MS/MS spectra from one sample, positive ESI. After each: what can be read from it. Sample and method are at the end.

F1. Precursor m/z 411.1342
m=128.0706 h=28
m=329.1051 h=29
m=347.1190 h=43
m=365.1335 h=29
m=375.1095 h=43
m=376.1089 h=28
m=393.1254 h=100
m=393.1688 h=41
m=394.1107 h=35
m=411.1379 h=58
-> Ion formula probably C25H19N2O4+. Retention 2.2 min.
Chance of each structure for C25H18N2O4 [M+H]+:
O=C(O)c1[nH]c2ccccc2c1C(c1ccccc1)c1c(C(=O)O)[nH]c2ccccc12 0.10
not listed 0.90
Annotated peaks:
329.1051 = C21H15NO3+•
347.1190 = C24H15N2O+ (CH2O2 + H2O lost)
393.1254 = C25H17N2O3+ (H2O lost)
411.1379 = C25H19N2O4+ (precursor)

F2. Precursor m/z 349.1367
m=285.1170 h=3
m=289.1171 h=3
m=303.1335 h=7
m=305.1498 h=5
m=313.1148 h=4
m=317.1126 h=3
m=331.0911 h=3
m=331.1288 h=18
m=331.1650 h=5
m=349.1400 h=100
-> Mass differences fit 2 H2O to 313.1148. Retention 2.2 min.

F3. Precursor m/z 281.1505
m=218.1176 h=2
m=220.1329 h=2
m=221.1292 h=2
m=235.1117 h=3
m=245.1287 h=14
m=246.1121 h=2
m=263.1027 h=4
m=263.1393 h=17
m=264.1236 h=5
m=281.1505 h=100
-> Ion formula probably C14H21N2O4+. This scan alone may not settle the call. Retention 2.2 min.
Annotated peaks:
218.1176 = C13H16NO2+ (CH5NO2 lost)
220.1329 = C13H18NO2+ (CH3NO2 lost)
221.1292 = C12H17N2O2+ (C2H4O2 lost)
245.1287 = C14H17N2O2+ (2 H2O lost)
246.1121 = C14H16NO3+ (H2O + NH3 lost)
263.1393 = C14H19N2O3+ (H2O lost)
264.1236 = C14H18NO4+ (NH3 lost)
281.1505 = C14H21N2O4+ (precursor)

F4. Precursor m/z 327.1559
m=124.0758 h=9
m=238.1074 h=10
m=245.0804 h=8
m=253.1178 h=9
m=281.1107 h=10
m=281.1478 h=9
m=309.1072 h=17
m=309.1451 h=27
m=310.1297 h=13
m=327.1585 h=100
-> Probably not a sample metabolite as such: calcium adduct ion, CaC12H28N2O4Na+. Retention 2.3 min.

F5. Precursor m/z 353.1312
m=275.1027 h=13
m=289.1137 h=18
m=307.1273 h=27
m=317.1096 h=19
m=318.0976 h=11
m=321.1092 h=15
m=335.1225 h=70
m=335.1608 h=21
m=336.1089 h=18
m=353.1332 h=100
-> Likely metal adduct ion. Retention 2.3 min.

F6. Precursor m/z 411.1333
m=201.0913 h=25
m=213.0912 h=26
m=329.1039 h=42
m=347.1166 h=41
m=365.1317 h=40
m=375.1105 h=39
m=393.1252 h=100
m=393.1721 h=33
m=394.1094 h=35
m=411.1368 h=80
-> Ion formula probably C19H21F2N2O6+. Retention 2.3 min.
Annotated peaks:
365.1317 = C18H19F2N2O4+ (CH2O2 lost)
375.1105 = C19H18FNO6+•
393.1252 = C19H19F2N2O5+ (H2O lost)
394.1094 = C19H18F2NO6+ (NH3 lost)
411.1368 = C19H21F2N2O6+ (precursor)

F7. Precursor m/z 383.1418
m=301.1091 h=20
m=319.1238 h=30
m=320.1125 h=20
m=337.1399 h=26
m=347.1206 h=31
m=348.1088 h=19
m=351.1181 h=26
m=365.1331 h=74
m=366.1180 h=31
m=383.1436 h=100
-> Probably not a sample metabolite as such: calcium adduct ion, CaC12H29N3O6S+. This scan alone may not settle the call. Retention 2.3 min.

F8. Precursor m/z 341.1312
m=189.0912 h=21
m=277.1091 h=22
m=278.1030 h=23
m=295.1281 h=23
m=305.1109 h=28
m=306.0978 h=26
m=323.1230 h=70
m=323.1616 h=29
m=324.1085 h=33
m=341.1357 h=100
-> Mass differences fit 2 H2O to 305.1109. Retention 2.3 min.

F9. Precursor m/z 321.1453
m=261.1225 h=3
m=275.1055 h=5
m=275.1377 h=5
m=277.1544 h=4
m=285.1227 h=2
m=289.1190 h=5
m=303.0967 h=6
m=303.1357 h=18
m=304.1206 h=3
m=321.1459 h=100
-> Ion formula probably C16H21N2O5+. Retention 2.3 min.
Chance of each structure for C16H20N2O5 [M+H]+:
COCCNC(=O)c1onc(-c2ccc(OC)cc2)c1C(C)O 0.18
COCCNC(=O)c1c(-c2ccc(OC)cc2)noc1C(C)O 0.04
not listed 0.78
Annotated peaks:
261.1225 = C14H17N2O3+ (C2H4O2 lost)
275.1377 = C15H19N2O3+ (CH2O2 lost)
277.1544 = C15H21N2O3+ (CO2 lost)
285.1227 = C16H17N2O3+ (2 H2O lost)
289.1190 = C15H17N2O4+ (CH4O lost)
303.1357 = C16H19N2O4+ (H2O lost)
321.1459 = C16H21N2O5+ (precursor)

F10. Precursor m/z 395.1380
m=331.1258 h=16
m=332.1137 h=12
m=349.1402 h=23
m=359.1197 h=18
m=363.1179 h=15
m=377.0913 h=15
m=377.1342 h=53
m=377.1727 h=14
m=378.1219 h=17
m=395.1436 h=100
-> No confident match or formula. Retention 2.2 min.

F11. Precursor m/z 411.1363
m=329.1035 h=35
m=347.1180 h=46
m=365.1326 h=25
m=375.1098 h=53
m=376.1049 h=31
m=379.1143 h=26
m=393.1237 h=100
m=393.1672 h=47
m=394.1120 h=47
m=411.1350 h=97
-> Ion formula probably C19H21F2N2O6+. Retention 2.3 min.
Annotated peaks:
329.1035 = C18H17O6+ (CH4F2N2 lost)
365.1326 = C18H19F2N2O4+ (CH2O2 lost)
375.1098 = C19H18FNO6+•
393.1237 = C19H19F2N2O5+ (H2O lost)
411.1350 = C19H21F2N2O6+ (precursor)

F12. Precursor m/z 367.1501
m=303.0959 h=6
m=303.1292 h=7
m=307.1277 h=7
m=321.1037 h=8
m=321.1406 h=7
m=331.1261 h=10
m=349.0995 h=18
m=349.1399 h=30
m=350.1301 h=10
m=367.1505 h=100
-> Ion formula C17H23N2O7+; adduct and structure open. This scan alone may not settle the call. Retention 2.3 min.
Annotated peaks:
307.1277 = C15H19N2O5+ (C2H4O2 lost)
349.1399 = C17H21N2O6+ (H2O lost)
367.1505 = C17H23N2O7+ (precursor)

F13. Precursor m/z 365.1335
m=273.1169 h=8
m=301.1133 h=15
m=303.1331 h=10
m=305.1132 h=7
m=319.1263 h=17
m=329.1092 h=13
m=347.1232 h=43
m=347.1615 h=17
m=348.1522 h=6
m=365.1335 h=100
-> Mass differences fit H2O to 347.1232, C2H4O2 to 305.1132. Retention 2.3 min.

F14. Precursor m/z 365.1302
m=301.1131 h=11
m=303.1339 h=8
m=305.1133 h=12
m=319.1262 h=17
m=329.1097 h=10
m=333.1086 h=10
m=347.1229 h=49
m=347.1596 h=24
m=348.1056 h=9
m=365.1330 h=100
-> Ion formula probably C15H22N2NaO7+. This ion alone may not settle the call. Retention 2.3 min.
Annotated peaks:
305.1133 = C15H17N2O5+ (H5NaO2 lost)
319.1262 = C14H20N2NaO5+ (CH2O2 lost)
347.1229 = C15H20N2NaO6+ (H2O lost)
348.1056 = C15H19NNaO7+ (NH3 lost)
365.1330 = C15H22N2NaO7+ (precursor)

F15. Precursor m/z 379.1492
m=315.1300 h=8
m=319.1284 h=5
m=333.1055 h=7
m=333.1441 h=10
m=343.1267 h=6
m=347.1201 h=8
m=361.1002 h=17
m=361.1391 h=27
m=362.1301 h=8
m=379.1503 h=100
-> Ion formula probably C18H23N2O7+. This scan alone may not settle the call. Retention 2.3 min.
Annotated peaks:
315.1300 = C14H21NO7+•
319.1284 = C16H19N2O5+ (C2H4O2 lost)
333.1441 = C17H21N2O5+ (CH2O2 lost)
361.1391 = C18H21N2O6+ (H2O lost)
379.1503 = C18H23N2O7+ (precursor)

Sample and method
Source given for the study: environmental samples
Mass spectrometer: Q Exactive
Run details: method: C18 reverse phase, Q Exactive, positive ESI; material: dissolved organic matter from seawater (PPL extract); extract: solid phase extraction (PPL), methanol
Project: Lab ETNP 2017 and 2018
Accession: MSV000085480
